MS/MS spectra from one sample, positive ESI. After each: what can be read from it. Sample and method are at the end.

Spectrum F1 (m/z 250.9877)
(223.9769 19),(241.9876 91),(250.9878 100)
Likely inorganic or metal-containing ion. Retention time: 4936 s.

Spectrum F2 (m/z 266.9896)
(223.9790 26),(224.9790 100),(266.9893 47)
Likely inorganic or metal-containing ion. Retention time: 4944 s.

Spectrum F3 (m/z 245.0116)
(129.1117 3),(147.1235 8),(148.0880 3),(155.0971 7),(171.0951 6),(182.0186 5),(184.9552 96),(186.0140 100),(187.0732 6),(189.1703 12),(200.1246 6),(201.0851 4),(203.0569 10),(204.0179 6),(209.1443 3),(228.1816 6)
Likely inorganic or metal-containing ion. This scan alone may not settle the call. Retention time: 4951 s.

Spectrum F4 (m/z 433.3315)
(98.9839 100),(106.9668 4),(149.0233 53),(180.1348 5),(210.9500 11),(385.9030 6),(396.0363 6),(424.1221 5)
Best ion formula, uncertain: C27H45O4+. Much of the strong signal is not assigned to this ion. Retention time: 4948 s.

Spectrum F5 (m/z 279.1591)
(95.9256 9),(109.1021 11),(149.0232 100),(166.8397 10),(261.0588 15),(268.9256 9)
[M+H]+ of C16H22O4; a weak lead is Dibutyl phthalate, CCCCOC(=O)c1ccccc1C(=O)OCCCC or something close to it. Class: Benzene and substituted derivatives. Retention time: 4909 s.
Assigned peaks: 109.1021 = C8H13+; 149.0232 = C8H5O3+
Structure candidates for C16H22O4 [M+H]+, most likely first: Dibutyl phthalate, CCCCOC(=O)c1ccccc1C(=O)OCCCC 52%; Diisobutyl phthalate, CC(C)COC(=O)c1ccccc1C(=O)OCC(C)C 7%; Octyl hydrogen phthalate, CCCCCCCCOC(=O)c1ccccc1C(=O)O 5%; other 36%

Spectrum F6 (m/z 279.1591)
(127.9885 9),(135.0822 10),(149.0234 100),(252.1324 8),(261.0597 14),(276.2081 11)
Ion C16H23O4+, likely [M+H]+ of C16H22O4; structure open. Class: Benzene and substituted derivatives. Retention time: 4971 s.
Assigned peaks: 149.0234 = C8H5O3+
Structure candidates for C16H22O4 [M+H]+, most likely first: Diisobutyl phthalate, CC(C)COC(=O)c1ccccc1C(=O)OCC(C)C 30%; Dibutyl phthalate, CCCCOC(=O)c1ccccc1C(=O)OCCCC 6%; Octyl hydrogen phthalate, CCCCCCCCOC(=O)c1ccccc1C(=O)O 6%; 2-Methyl butyl propyl phthalate, CCCOC(=O)c1ccccc1C(=O)OCC(C)CC 3%; other 55%

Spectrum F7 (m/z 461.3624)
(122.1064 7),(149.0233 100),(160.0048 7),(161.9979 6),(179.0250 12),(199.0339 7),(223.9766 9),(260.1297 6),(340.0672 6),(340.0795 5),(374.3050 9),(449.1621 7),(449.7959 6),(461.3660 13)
Ion C29H49O4+, likely [M+H]+ of C29H48O4; structure open. Class: Benzene and substituted derivatives. This scan alone may not settle the call. Retention time: 4918 s.
Assigned peaks: 149.0233 = C8H5O3+; 461.3660 = precursor
Structure candidates for C29H48O4 [M+H]+, most likely first: 1-O-decyl 2-O-undecyl benzene-1,2-dicarboxylate, CCCCCCCCCCCOC(=O)c1ccccc1C(=O)OCCCCCCCCCC 7%; 2-henicosoxycarbonylbenzoic acid, CCCCCCCCCCCCCCCCCCCCCOC(=O)c1ccccc1C(=O)O 7%; 1-O-butyl 2-O-heptadecyl benzene-1,2-dicarboxylate, CCCCCCCCCCCCCCCCCOC(=O)c1ccccc1C(=O)OCCCC 3%; other 83%

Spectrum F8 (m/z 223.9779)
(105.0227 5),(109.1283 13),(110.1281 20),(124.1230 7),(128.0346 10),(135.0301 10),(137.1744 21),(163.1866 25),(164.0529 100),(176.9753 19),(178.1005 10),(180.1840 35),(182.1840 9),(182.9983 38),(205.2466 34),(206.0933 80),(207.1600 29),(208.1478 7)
Likely inorganic or metal-containing ion. This scan alone may not settle the call. Retention time: 4932 s.

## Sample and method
Organism or sample type: Homo sapiens
Acquired on: LTQ Orbitrap Velos
Study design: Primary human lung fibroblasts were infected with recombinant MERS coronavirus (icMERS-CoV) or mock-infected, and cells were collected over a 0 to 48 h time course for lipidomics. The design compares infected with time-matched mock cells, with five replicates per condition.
Treatment: icMERS-CoV infection
Time: 12 h
Material: primary lung fibroblasts
Method: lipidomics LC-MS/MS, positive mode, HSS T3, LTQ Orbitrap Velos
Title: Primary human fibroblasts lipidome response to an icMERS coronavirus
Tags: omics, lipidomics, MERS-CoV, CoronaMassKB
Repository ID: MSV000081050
